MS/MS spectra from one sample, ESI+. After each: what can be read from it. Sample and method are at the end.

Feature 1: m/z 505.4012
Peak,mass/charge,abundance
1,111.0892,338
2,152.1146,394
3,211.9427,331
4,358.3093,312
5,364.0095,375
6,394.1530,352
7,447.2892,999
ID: Tentative composition C30H53N2O4+. A better scan would help confirm this. Much of the strong signal is not assigned to this ion. Elutes at 20.7 min.

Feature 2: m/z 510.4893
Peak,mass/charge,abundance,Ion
1,254.2824,204,
2,272.3022,68,
3,282.2794,999,C18H36NO+
4,282.8853,25,
5,300.2988,326,
ID: Ion C32H64NO3+, likely [M+H]+ of C32H63NO3; structure open. Confidence 0.72. Elutes at 20.5 min.

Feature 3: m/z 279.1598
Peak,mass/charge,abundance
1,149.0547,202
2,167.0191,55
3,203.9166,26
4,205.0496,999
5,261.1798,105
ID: Ion formula C16H23O4+; adduct and structure open. A better scan would help confirm this. Much of the strong signal is not assigned to this ion. Elutes at 21.0 min.

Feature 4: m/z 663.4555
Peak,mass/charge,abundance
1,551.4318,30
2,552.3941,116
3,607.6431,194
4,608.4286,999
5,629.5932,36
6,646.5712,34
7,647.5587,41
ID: Ion formula C42H64O4P+; adduct and structure open. A better scan would help confirm this. Much of the strong signal is not assigned to this ion. Elutes at 21.4 min.

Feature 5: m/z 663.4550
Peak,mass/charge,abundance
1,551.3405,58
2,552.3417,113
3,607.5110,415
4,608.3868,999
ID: Tentative composition C42H64O4P+. A better scan would help confirm this. Much of the strong signal is not assigned to this ion. Elutes at 20.9 min.

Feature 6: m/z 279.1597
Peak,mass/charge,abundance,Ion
1,149.0239,999,C8H5O3+
2,243.1365,24,
3,261.1514,25,
4,275.0617,23,
5,279.1577,147,C16H23O4+ precursor
ID: Ion C16H23O4+, likely [M+H]+ of C16H22O4; structure open. Class: Benzene and substituted derivatives. Confidence 0.85. Elutes at 20.5 min.
Possible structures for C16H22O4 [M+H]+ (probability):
- Dibutyl phthalate, CCCCOC(=O)c1ccccc1C(=O)OCCCC 0.30
- Diisobutyl phthalate, CC(C)COC(=O)c1ccccc1C(=O)OCC(C)C 0.06
- Octyl hydrogen phthalate, CCCCCCCCOC(=O)c1ccccc1C(=O)O 0.06
- not listed 0.58

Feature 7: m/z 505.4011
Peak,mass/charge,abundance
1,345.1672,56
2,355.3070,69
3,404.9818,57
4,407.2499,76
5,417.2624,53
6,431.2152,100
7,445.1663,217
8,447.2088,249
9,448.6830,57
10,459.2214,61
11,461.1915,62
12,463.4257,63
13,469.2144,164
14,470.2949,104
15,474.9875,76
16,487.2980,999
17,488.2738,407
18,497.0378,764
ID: Tentative composition C30H53N2O4+. A better scan would help confirm this. Elutes at 21.2 min.

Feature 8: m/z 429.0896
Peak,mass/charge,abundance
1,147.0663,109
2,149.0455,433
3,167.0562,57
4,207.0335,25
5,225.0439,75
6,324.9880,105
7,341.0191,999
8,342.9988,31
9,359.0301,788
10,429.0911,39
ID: Likely siloxane background ion. Confidence 0.95. Elutes at 21.6 min.

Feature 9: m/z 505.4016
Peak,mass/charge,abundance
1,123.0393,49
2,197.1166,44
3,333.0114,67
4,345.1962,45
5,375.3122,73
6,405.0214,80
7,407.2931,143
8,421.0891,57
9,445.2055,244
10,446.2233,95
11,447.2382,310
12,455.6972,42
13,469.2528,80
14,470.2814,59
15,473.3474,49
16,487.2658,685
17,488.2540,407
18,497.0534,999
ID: Tentative composition C30H53N2O4+. A better scan would help confirm this. Elutes at 19.9 min.

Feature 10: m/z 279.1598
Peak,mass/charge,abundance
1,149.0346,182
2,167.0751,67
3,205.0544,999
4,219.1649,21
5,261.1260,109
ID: Ion formula C16H23O4+; adduct and structure open. A better scan would help confirm this. Much of the strong signal is not assigned to this ion. Elutes at 21.4 min.

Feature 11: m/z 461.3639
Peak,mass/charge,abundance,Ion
1,149.0240,999,C8H5O3+
2,167.0349,22,
3,255.1211,32,
ID: Ion C29H49O4+, likely [M+H]+ of C29H48O4; structure open. Class: Benzene and substituted derivatives. Confidence 0.98. Elutes at 19.8 min.
Possible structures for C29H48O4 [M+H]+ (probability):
- 1-O-decyl 2-O-undecyl benzene-1,2-dicarboxylate, CCCCCCCCCCCOC(=O)c1ccccc1C(=O)OCCCCCCCCCC 0.23
- 2-henicosoxycarbonylbenzoic acid, CCCCCCCCCCCCCCCCCCCCCOC(=O)c1ccccc1C(=O)O 0.11
- not listed 0.66

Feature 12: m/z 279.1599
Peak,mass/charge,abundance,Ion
1,94.0950,20,
2,135.1158,20,
3,149.0240,999,C8H5O3+
4,261.1485,22,
5,279.1576,147,C16H23O4+ precursor
ID: Tentatively Dibutyl phthalate, CCCCOC(=O)c1ccccc1C(=O)OCCCC or a related isomer (C16H22O4, [M+H]+). Class: Benzene and substituted derivatives. Confidence 0.52. Elutes at 19.9 min.
Possible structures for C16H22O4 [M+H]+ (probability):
- Dibutyl phthalate, CCCCOC(=O)c1ccccc1C(=O)OCCCC 0.52
- Diisobutyl phthalate, CC(C)COC(=O)c1ccccc1C(=O)OCC(C)C 0.05
- Octyl hydrogen phthalate, CCCCCCCCOC(=O)c1ccccc1C(=O)O 0.04
- not listed 0.39

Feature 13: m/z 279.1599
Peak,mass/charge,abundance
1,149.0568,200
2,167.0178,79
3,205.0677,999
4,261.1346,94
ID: Ion formula C16H23O4+; adduct and structure open. A better scan would help confirm this. Much of the strong signal is not assigned to this ion. Elutes at 19.9 min.

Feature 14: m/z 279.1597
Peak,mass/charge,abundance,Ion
1,107.0868,30,
2,123.0806,39,
3,130.9170,21,
4,137.0973,28,
5,149.0239,999,C8H5O3+
6,194.7844,21,
7,279.1557,101,
ID: [M+H]+ of C16H22O4; probably Dibutyl phthalate, CCCCOC(=O)c1ccccc1C(=O)OCCCC or a near isomer. Class: Benzene and substituted derivatives. Confidence 0.71. Elutes at 20.7 min.
Possible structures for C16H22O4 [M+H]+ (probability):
- Dibutyl phthalate, CCCCOC(=O)c1ccccc1C(=O)OCCCC 0.71
- Diisobutyl phthalate, CC(C)COC(=O)c1ccccc1C(=O)OCC(C)C 0.04
- not listed 0.25

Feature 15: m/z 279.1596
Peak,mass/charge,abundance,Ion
1,149.0240,999,C8H5O3+
2,219.1879,20,
3,261.2244,32,
4,279.1566,149,
ID: Ion C16H23O4+, likely [M+H]+ of C16H22O4; structure open. Confidence 0.84. Elutes at 21.2 min.
Possible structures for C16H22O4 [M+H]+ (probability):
- Dibutyl phthalate, CCCCOC(=O)c1ccccc1C(=O)OCCCC 0.35
- Diisobutyl phthalate, CC(C)COC(=O)c1ccccc1C(=O)OCC(C)C 0.07
- Octyl hydrogen phthalate, CCCCCCCCOC(=O)c1ccccc1C(=O)O 0.06
- not listed 0.52

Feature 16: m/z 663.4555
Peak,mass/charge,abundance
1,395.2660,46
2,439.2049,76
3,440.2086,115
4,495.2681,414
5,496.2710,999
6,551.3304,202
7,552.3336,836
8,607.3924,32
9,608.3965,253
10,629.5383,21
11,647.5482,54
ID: Tentatively Tris(2,4-di-tert-butylphenyl)phosphate, CC(C)(C)c1ccc(OP(=O)(Oc2ccc(C(C)(C)C)cc2C(C)(C)C)Oc2ccc(C(C)(C)C)cc2C(C)(C)C)c(C(C)(C)C)c1 (C42H63O4P, [M+H]+). Elutes at 21.3 min.

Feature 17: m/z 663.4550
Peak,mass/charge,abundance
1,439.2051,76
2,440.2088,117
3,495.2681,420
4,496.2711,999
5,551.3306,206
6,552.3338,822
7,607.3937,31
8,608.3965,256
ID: Tentatively Tris(2,4-di-tert-butylphenyl)phosphate, CC(C)(C)c1ccc(OP(=O)(Oc2ccc(C(C)(C)C)cc2C(C)(C)C)Oc2ccc(C(C)(C)C)cc2C(C)(C)C)c(C(C)(C)C)c1 (C42H63O4P, [M+H]+). Elutes at 20.9 min.

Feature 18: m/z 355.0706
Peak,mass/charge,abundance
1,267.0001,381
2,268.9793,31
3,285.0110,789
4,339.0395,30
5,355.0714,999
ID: Likely siloxane background ion. Confidence 0.95. Elutes at 20.3 min.

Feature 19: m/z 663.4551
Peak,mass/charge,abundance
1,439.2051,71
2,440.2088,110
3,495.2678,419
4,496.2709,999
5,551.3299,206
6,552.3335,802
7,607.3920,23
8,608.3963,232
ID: Tentatively Tris(2,4-di-tert-butylphenyl)phosphate, CC(C)(C)c1ccc(OP(=O)(Oc2ccc(C(C)(C)C)cc2C(C)(C)C)Oc2ccc(C(C)(C)C)cc2C(C)(C)C)c(C(C)(C)C)c1 (C42H63O4P, [M+H]+). Elutes at 21.0 min.

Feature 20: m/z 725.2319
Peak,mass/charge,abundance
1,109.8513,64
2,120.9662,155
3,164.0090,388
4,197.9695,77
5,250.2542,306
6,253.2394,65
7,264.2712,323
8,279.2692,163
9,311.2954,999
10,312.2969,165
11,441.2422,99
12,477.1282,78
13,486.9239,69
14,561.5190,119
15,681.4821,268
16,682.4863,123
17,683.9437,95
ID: Tentative composition C33H41O18+. A better scan would help confirm this. Elutes at 21.5 min.

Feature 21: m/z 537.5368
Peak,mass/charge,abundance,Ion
1,254.2489,36,
2,281.2966,276,C18H37N2+
3,282.2804,999,C18H36NO+
4,299.3071,495,C18H39N2O+
5,310.3116,36,
6,537.5395,27,C34H69N2O2+ precursor
ID: Tentatively N-[2-(hexadecanoylamino)ethyl]hexadecanamide, CCCCCCCCCCCCCCCC(=O)NCCNC(=O)CCCCCCCCCCCCCCC or a related isomer (C34H68N2O2, [M+H]+). Class: Fatty Acyls. Confidence 0.57. Elutes at 21.2 min.
Possible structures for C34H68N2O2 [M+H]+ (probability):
- N-[2-(hexadecanoylamino)ethyl]hexadecanamide, CCCCCCCCCCCCCCCC(=O)NCCNC(=O)CCCCCCCCCCCCCCC 0.57
- CCCCCCCCCCCCCCCCCC(=O)NCCNC(=O)CCCCCCCCCCCCC (in silico) 0.04
- not listed 0.39

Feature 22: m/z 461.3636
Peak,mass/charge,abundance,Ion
1,149.0240,999,C8H5O3+
2,167.0339,29,
3,255.1204,32,
ID: Ion C29H49O4+, likely [M+H]+ of C29H48O4; structure open. Class: Benzene and substituted derivatives. Confidence 0.98. Elutes at 20.7 min.
Possible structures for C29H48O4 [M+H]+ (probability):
- 1-O-decyl 2-O-undecyl benzene-1,2-dicarboxylate, CCCCCCCCCCCOC(=O)c1ccccc1C(=O)OCCCCCCCCCC 0.23
- 2-henicosoxycarbonylbenzoic acid, CCCCCCCCCCCCCCCCCCCCCOC(=O)c1ccccc1C(=O)O 0.11
- not listed 0.66

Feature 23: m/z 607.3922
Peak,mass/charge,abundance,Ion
1,383.1426,22,
2,439.2049,240,C26H32O4P+
3,495.2677,999,C30H40O4P+
4,551.3303,262,C34H48O4P+ (C4H8 lost)
ID: Ion C38H56O4P+, likely [M+H]+ of C38H55O4P; structure open. Class: Organic phosphoric acids and derivatives. Confidence 0.88. Elutes at 21.1 min.
Possible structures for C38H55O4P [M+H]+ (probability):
- CC(C)(C)c1ccc(OP(=O)(Oc2ccc(C(C)(C)C)cc2C(C)(C)C)Oc2ccc(C(C)(C)C)cc2C(C)(C)C)cc1 (in silico) 0.16
- (2-tert-butylphenyl) bis(2,4-ditert-butylphenyl) phosphate, CC(C)(C)c1ccc(OP(=O)(Oc2ccccc2C(C)(C)C)Oc2ccc(C(C)(C)C)cc2C(C)(C)C)c(C(C)(C)C)c1 0.04
- not listed 0.80

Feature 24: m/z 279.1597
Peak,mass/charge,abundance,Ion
1,149.0240,999,C8H5O3+
2,279.1573,149,C16H23O4+ precursor
ID: Ion C16H23O4+, likely [M+H]+ of C16H22O4; structure open. Class: Benzene and substituted derivatives. A better scan would help confirm this. Confidence 0.79. Elutes at 20.8 min.
Possible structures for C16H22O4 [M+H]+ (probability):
- Dibutyl phthalate, CCCCOC(=O)c1ccccc1C(=O)OCCCC 0.27
- Octyl hydrogen phthalate, CCCCCCCCOC(=O)c1ccccc1C(=O)O 0.05
- Diisobutyl phthalate, CC(C)COC(=O)c1ccccc1C(=O)OCC(C)C 0.05
- not listed 0.63

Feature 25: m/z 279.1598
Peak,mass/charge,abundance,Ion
1,132.0709,22,
2,149.0239,999,C8H5O3+
3,219.1883,28,
4,279.1575,135,C16H23O4+ precursor
ID: Ion C16H23O4+, likely [M+H]+ of C16H22O4; structure open. Class: Benzene and substituted derivatives. Confidence 0.90. Elutes at 21.4 min.
Possible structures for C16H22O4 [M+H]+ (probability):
- Diisobutyl phthalate, CC(C)COC(=O)c1ccccc1C(=O)OCC(C)C 0.30
- Octyl hydrogen phthalate, CCCCCCCCOC(=O)c1ccccc1C(=O)O 0.06
- Dibutyl phthalate, CCCCOC(=O)c1ccccc1C(=O)OCCCC 0.06
- not listed 0.58

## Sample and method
Mass spectrometer: LTQ Velos ETD
Run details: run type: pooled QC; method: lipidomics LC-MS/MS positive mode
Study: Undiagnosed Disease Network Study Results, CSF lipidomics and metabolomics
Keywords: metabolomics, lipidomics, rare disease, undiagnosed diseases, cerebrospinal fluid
